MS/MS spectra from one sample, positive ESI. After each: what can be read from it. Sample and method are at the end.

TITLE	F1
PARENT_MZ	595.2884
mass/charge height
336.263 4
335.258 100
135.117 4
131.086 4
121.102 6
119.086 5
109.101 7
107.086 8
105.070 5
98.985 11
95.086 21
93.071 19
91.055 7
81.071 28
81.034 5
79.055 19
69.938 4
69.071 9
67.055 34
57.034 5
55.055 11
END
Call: Tentatively the lipid LPI 18:3 (C27H47O12P, [M+H]+). Energy setting: 27.5.
Assigned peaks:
55.055: C4H7+
57.034: C3H5O+
67.055: C5H7+
69.071: C5H9+
79.055: C6H7+
81.034: C5H5O+
81.071: C6H9+
91.055: C7H7+
93.071: C7H9+
95.086: C7H11+
98.985: H4O4P+
105.070: C8H9+
107.086: C8H11+
109.101: C8H13+
119.086: C9H11+
121.102: C9H13+
335.258: C21H35O3+

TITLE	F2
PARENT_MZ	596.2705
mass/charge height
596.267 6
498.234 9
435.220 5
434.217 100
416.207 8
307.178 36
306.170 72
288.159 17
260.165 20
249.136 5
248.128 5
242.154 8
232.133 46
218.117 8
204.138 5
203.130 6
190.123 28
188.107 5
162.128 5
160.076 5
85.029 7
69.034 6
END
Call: Likely formula C29H41NO12 ([M+H]+, ion C29H42NO12+). Energy setting: 27.5.
Assigned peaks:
69.034: C4H5O+
85.029: C4H5O2+
160.076: C10H10NO+
162.128: C11H16N+
188.107: C12H14NO+
190.123: C12H16NO+
204.138: C13H18NO+
218.117: C13H16NO2+
232.133: C14H18NO2+
242.154: C16H20NO+
248.128: C14H18NO3+
260.165: C16H22NO2+
288.159: C17H22NO3+
306.170: C17H24NO4+
307.178: C17H25NO4+•
416.207: C23H30NO6+
434.217: C23H32NO7+
498.234: C24H36NO10+ (loss of C5H6O2)
596.267: C29H42NO12+ precursor

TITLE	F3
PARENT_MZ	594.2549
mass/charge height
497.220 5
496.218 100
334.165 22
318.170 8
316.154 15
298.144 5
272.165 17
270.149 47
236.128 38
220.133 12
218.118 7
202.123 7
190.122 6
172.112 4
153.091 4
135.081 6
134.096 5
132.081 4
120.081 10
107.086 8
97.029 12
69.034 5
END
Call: Best ion formula, uncertain: C29H40NO12+. Energy setting: 27.5.
Assigned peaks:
69.034: C4H5O+
97.029: C5H5O2+
107.086: C8H11+
120.081: C8H10N+
132.081: C9H10N+
134.096: C9H12N+
135.081: C9H11O+
153.091: C9H13O2+
190.122: C12H16NO+
202.123: C13H16NO+
218.118: C13H16NO2+
220.133: C13H18NO2+
236.128: C13H18NO3+
270.149: C17H20NO2+
272.165: C17H22NO2+
298.144: C18H20NO3+
316.154: C18H22NO4+
318.170: C18H24NO4+
334.165: C18H24NO5+
496.218: C24H34NO10+ (loss of C5H6O2)

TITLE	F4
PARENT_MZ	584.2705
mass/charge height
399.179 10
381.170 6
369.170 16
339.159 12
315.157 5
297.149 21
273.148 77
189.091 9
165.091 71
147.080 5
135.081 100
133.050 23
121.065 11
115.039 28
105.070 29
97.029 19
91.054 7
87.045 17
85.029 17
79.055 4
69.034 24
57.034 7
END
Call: Best ion formula, uncertain: C28H42NO12+. Energy setting: 27.5.
Assigned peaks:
57.034: C3H5O+
69.034: C4H5O+
79.055: C6H7+
85.029: C4H5O2+
87.045: C4H7O2+
91.054: C7H7+
97.029: C5H5O2+
105.070: C8H9+
115.039: C5H7O3+
121.065: C8H9O+
133.050: C5H9O4+
135.081: C9H11O+
147.080: C10H11O+
165.091: C10H13O2+
189.091: C12H13O2+
273.148: C17H21O3+
297.149: C19H21O3+

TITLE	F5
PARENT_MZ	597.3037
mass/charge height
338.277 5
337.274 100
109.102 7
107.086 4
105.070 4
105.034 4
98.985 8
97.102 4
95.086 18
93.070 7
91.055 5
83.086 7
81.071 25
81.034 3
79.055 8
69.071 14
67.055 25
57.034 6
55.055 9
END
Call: Tentatively the lipid LPI 18:2 (C27H49O12P, [M+H]+). Energy setting: 27.5.
Assigned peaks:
55.055: C4H7+
57.034: C3H5O+
67.055: C5H7+
69.071: C5H9+
79.055: C6H7+
81.071: C6H9+
83.086: C6H11+
91.055: C7H7+
93.070: C7H9+
95.086: C7H11+
98.985: H4O4P+
105.034: C7H5O+
109.102: C8H13+
337.274: C21H37O3+

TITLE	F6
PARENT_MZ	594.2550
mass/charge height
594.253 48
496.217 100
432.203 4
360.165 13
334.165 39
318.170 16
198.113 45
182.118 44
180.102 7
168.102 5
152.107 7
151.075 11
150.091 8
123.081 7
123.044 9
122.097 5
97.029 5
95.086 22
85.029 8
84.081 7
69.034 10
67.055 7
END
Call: Best ion formula, uncertain: C29H40NO12+. Energy setting: 27.5.
Assigned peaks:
67.055: C5H7+
69.034: C4H5O+
84.081: C5H10N+
85.029: C4H5O2+
95.086: C7H11+
97.029: C5H5O2+
122.097: C8H12N+
123.044: C7H7O2+
123.081: C8H11O+
150.091: C9H12NO+
151.075: C9H11O2+
152.107: C9H14NO+
168.102: C9H14NO2+
180.102: C10H14NO2+
182.118: C10H16NO2+
198.113: C10H16NO3+
318.170: C18H24NO4+
334.165: C18H24NO5+
360.165: C16H26NO8+
432.203: C23H30NO7+
496.217: C24H34NO10+ (loss of C5H6O2)
594.253: C29H40NO12+ precursor

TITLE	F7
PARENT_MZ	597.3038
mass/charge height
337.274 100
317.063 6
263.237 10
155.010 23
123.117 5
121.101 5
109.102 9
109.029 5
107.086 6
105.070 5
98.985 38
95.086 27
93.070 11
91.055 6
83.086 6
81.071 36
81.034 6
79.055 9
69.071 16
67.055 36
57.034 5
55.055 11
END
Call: Tentatively the lipid LPI 18:2 (C27H49O12P, [M+H]+). Energy setting: 27.5.
Assigned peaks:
55.055: C4H7+
57.034: C3H5O+
67.055: C5H7+
69.071: C5H9+
79.055: C6H7+
81.034: C5H5O+
81.071: C6H9+
83.086: C6H11+
91.055: C7H7+
93.070: C7H9+
95.086: C7H11+
98.985: H4O4P+
105.070: C8H9+
107.086: C8H11+
109.029: C6H5O2+
109.102: C8H13+
121.101: C9H13+
123.117: C9H15+
155.010: C3H8O5P+
263.237: C18H31O+
317.063: C9H18O10P+
337.274: C21H37O3+

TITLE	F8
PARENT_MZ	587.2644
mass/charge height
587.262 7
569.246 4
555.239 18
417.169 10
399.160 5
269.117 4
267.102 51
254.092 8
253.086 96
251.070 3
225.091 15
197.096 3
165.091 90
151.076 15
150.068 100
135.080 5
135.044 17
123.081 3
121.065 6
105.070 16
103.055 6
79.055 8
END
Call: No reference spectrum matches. Ranked ion formulas (unconfirmed): C35H39O8+, score 0.79. If right, neutral C35H38O8, [M+H]+. If C35H39O8+: fragment formulas: 555.239 C34H35O7+, 417.169 C26H25O5+, 399.160 C26H23O4+, 267.102 C17H15O3+, 253.086 C16H13O3+, 225.091 C15H13O2+, 165.091 C10H13O2+, 151.076 C9H11O2+, 135.080 C9H11O+, 135.044 C8H7O2+, 121.065 C8H9O+, 105.070 C8H9+, 103.055 C8H7+, 79.055 C6H7+. Neutral losses: CH4O to 555.239. Energy setting: 27.5.

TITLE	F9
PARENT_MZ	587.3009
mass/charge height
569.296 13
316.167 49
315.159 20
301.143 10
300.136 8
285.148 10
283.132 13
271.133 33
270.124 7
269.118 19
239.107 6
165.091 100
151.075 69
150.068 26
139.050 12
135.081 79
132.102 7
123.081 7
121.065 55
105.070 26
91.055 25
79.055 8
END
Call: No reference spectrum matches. Formula: undetermined. Low-mass fragments fit 165.091 C10H13O2+, 139.050 C6H7N2O2+, 135.081 C9H11O+, 132.102 C6H14NO2+, 123.081 C8H11O+, 121.065 C8H9O+, 105.070 C8H9+, 91.055 C7H7+. Energy setting: 27.5.

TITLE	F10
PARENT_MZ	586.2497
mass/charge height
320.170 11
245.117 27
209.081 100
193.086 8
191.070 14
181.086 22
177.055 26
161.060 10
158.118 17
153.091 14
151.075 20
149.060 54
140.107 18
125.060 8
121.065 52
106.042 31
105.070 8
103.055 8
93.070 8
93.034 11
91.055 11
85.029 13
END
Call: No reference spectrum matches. Ranked ion formulas (unconfirmed): C27H40NO13+, score 0.87. If C27H40NO13+: fragments: 320.170 C14H26NO7+, 245.117 C15H17O3+, 209.081 C11H13O4+, 193.086 C11H13O3+, 191.070 C11H11O3+, 181.086 C10H13O3+, 177.055 C10H9O3+, 161.060 C10H9O2+, 158.118 C8H16NO2+, 153.091 C9H13O2+, 151.075 C9H11O2+, 149.060 C9H9O2+, 125.060 C7H9O2+, 121.065 C8H9O+, 105.070 C8H9+, 103.055 C8H7+, 93.070 C7H9+, 93.034 C6H5O+, 91.055 C7H7+, 85.029 C4H5O2+. Energy setting: 27.5.

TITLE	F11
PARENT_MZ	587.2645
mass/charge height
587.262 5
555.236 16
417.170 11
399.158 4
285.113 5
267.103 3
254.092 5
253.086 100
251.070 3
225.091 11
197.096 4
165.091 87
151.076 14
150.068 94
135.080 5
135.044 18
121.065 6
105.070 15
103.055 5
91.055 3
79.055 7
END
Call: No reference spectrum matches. Ranked ion formulas (unconfirmed): C35H39O8+, score 0.72. If right, neutral C35H38O8, [M+H]+. If C35H39O8+: fragment formulas: 555.236 C34H35O7+, 417.170 C26H25O5+, 399.158 C26H23O4+, 285.113 C17H17O4+, 253.086 C16H13O3+, 225.091 C15H13O2+, 165.091 C10H13O2+, 151.076 C9H11O2+, 135.080 C9H11O+, 135.044 C8H7O2+, 121.065 C8H9O+, 105.070 C8H9+, 103.055 C8H7+, 79.055 C6H7+. Energy setting: 27.5.

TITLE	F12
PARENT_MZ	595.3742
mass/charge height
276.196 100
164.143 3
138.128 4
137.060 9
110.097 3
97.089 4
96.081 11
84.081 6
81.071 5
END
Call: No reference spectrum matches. Ranked ion formulas (unconfirmed): C35H51N2O6+, score 0.52. If C35H51N2O6+: peaks explained: 276.196 C17H26NO2+, 137.060 C8H9O2+, 96.081 C6H10N+, 84.081 C5H10N+, 81.071 C6H9+. Energy setting: 27.5.

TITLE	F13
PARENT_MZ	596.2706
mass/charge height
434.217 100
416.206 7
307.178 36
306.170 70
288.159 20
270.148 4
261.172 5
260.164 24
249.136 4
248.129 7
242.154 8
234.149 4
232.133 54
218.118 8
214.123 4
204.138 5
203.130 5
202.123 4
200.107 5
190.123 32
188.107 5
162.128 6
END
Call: Likely formula C29H41NO12 ([M+H]+, ion C29H42NO12+). Energy setting: 27.5.
Assigned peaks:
162.128: C11H16N+
188.107: C12H14NO+
190.123: C12H16NO+
200.107: C13H14NO+
204.138: C13H18NO+
214.123: C14H16NO+
218.118: C13H16NO2+
232.133: C14H18NO2+
234.149: C14H20NO2+
242.154: C16H20NO+
248.129: C14H18NO3+
260.164: C16H22NO2+
288.159: C17H22NO3+
306.170: C17H24NO4+
307.178: C17H25NO4+•
416.206: C23H30NO6+
434.217: C23H32NO7+

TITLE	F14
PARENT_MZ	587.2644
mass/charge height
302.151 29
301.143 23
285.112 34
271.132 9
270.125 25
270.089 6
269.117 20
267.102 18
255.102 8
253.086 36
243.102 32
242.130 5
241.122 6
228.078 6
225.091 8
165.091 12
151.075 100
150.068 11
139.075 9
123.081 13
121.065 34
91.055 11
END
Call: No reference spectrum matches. Ranked ion formulas (unconfirmed): C35H39O8+, score 0.78. If right, neutral C35H38O8, [M+H]+. If C35H39O8+: main product ions: 301.143 C18H21O4+, 285.112 C17H17O4+, 271.132 C17H19O3+, 269.117 C17H17O3+, 267.102 C17H15O3+, 255.102 C16H15O3+, 253.086 C16H13O3+, 243.102 C15H15O3+, 241.122 C16H17O2+, 225.091 C15H13O2+, 165.091 C10H13O2+, 151.075 C9H11O2+, 139.075 C8H11O2+, 123.081 C8H11O+, 121.065 C8H9O+, 91.055 C7H7+. Energy setting: 27.5.

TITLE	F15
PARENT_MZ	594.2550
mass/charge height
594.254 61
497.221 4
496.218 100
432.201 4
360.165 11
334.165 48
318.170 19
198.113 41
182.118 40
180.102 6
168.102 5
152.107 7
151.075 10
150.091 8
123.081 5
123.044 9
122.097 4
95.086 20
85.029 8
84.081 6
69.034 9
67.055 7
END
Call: Best ion formula, uncertain: C29H40NO12+. Energy setting: 27.5.
Assigned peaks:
67.055: C5H7+
69.034: C4H5O+
84.081: C5H10N+
85.029: C4H5O2+
95.086: C7H11+
122.097: C8H12N+
123.044: C7H7O2+
123.081: C8H11O+
150.091: C9H12NO+
151.075: C9H11O2+
152.107: C9H14NO+
168.102: C9H14NO2+
180.102: C10H14NO2+
182.118: C10H16NO2+
198.113: C10H16NO3+
318.170: C18H24NO4+
334.165: C18H24NO5+
360.165: C16H26NO8+
432.201: C23H30NO7+
496.218: C24H34NO10+ (loss of C5H6O2)
594.254: C29H40NO12+ precursor

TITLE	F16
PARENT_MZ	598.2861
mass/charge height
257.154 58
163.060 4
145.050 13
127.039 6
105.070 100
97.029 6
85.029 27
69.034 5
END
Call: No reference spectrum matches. Ranked ion formulas (unconfirmed): C29H44NO12+, score 0.74. If right, neutral C29H40O12, [M+NH4]+. If C29H44NO12+: main product ions: 257.154 C17H21O2+, 163.060 C6H11O5+, 145.050 C6H9O4+, 127.039 C6H7O3+, 105.070 C8H9+, 97.029 C5H5O2+, 85.029 C4H5O2+, 69.034 C4H5O+. Energy setting: 27.5.

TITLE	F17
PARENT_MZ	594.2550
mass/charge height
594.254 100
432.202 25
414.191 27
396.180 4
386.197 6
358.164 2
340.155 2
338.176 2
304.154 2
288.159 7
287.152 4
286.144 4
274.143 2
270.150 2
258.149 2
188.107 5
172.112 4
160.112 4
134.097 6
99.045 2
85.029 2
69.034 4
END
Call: Likely formula C29H39NO12 ([M+H]+, ion C29H40NO12+). Energy setting: 27.5.
Assigned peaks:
69.034: C4H5O+
85.029: C4H5O2+
99.045: C5H7O2+
134.097: C9H12N+
160.112: C11H14N+
172.112: C12H14N+
188.107: C12H14NO+
258.149: C16H20NO2+
274.143: C16H20NO3+
286.144: C17H20NO3+
287.152: C17H21NO3+•
288.159: C17H22NO3+
304.154: C17H22NO4+
338.176: C21H24NO3+
340.155: C20H22NO4+
358.164: C20H24NO5+
386.197: C22H28NO5+
396.180: C23H26NO5+
414.191: C23H28NO6+
432.202: C23H30NO7+
594.254: C29H40NO12+ precursor

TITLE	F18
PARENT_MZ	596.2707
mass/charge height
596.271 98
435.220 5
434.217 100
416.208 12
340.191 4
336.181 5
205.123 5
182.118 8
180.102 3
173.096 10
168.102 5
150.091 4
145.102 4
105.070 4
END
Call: Likely formula C29H41NO12 ([M+H]+, ion C29H42NO12+). Energy setting: 27.5.
Assigned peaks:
150.091: C9H12NO+
168.102: C9H14NO2+
173.096: C12H13O+
182.118: C10H16NO2+
205.123: C13H17O2+
336.181: C18H26NO5+
340.191: C21H26NO3+
416.208: C23H30NO6+
434.217: C23H32NO7+
596.271: C29H42NO12+ precursor

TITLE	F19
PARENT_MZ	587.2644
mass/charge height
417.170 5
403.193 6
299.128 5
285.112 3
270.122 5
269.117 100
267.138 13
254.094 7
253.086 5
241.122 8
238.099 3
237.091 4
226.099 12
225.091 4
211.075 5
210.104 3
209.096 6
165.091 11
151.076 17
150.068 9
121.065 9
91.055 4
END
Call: Best ion formula, uncertain: C35H39O8+. Energy setting: 27.5.
Assigned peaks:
91.055: C7H7+
121.065: C8H9O+
151.076: C9H11O2+
165.091: C10H13O2+
209.096: C15H13O+
211.075: C14H11O2+
226.099: C15H14O2+•
241.122: C16H17O2+
253.086: C16H13O3+
267.138: C18H19O2+
269.117: C17H17O3+
299.128: C18H19O4+
417.170: C26H25O5+

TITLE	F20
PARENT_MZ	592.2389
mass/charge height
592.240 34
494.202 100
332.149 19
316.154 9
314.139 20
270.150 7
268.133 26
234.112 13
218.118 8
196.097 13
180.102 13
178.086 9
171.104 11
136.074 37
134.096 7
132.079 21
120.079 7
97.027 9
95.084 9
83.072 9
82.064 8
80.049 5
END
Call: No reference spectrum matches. Formula: undetermined. Neutral losses: C12H20O10 to 268.133. Low-mass fragments fit 134.096 C9H12N+. Energy setting: 27.5.

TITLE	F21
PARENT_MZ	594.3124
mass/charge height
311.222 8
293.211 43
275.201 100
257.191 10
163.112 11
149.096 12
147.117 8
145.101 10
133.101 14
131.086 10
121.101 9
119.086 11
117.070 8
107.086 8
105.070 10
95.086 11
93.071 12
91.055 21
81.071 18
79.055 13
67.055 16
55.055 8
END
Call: Likely formula C27H44O13 ([M+NH4]+, ion C27H48NO13+). Energy setting: 27.5.
Assigned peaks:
55.055: C4H7+
67.055: C5H7+
79.055: C6H7+
81.071: C6H9+
91.055: C7H7+
93.071: C7H9+
95.086: C7H11+
105.070: C8H9+
107.086: C8H11+
117.070: C9H9+
119.086: C9H11+
121.101: C9H13+
131.086: C10H11+
133.101: C10H13+
145.101: C11H13+
147.117: C11H15+
149.096: C10H13O+
163.112: C11H15O+
257.191: C18H25O+
275.201: C18H27O2+
293.211: C18H29O3+
311.222: C18H31O4+

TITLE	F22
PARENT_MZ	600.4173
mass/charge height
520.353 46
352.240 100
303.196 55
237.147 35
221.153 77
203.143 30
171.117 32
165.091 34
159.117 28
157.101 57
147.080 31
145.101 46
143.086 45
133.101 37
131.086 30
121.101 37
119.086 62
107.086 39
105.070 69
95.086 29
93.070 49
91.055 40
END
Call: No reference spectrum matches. Ranked ion formulas (unconfirmed): C36H59NO4P+, score 0.14. Low-mass fragments fit 171.117 C13H15+, 165.091 C10H13O2+, 159.117 C12H15+, 157.101 C12H13+, 145.101 C11H13+, 143.086 C11H11+, 133.101 C10H13+, 131.086 C10H11+, 121.101 C9H13+, 119.086 C9H11+, 107.086 C8H11+, 105.070 C8H9+, 95.086 C7H11+, 93.070 C7H9+, 91.055 C7H7+. Energy setting: 27.5.

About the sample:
Source given for the study: Stemona japonica
MS platform: Q Exactive
Study: Reference metabolome of Stemona japonica, several tissues, redundant spectra removed
